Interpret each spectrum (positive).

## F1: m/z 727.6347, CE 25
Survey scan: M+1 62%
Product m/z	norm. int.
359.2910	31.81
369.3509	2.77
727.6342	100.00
Ion formula probably C49H84NaO2+. RT = 18.1 min

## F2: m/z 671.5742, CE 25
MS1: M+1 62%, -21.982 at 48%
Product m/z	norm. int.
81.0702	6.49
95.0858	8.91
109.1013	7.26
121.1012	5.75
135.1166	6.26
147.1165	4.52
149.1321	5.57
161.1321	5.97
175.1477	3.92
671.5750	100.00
Formula candidates: C45H76NaO2+ 0.15. By mass alone: 161.1321 C12H17+, 149.1321 C11H17+, 147.1165 C11H15+, 135.1166 C10H15+, 121.1012 C9H13+, 109.1013 C8H13+, 95.0858 C7H11+, 81.0702 C6H9+. RT = 18.1 min

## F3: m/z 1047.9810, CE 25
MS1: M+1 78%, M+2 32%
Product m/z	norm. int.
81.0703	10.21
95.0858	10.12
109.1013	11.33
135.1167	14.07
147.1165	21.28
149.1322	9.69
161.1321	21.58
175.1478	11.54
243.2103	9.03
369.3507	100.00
By mass alone: 161.1321 C12H17+, 149.1322 C11H17+, 147.1165 C11H15+, 135.1167 C10H15+, 109.1013 C8H13+, 95.0858 C7H11+, 81.0703 C6H9+. RT = 18.1 min

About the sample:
Species: Homo sapiens
Instrument: ABI Sciex 6600 TripleTOF
Study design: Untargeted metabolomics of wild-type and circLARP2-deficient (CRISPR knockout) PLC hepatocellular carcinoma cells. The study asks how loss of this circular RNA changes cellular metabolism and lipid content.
Genotype: wild type
Strain: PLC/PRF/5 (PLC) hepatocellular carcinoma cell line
Material: Cultured cells
Sample: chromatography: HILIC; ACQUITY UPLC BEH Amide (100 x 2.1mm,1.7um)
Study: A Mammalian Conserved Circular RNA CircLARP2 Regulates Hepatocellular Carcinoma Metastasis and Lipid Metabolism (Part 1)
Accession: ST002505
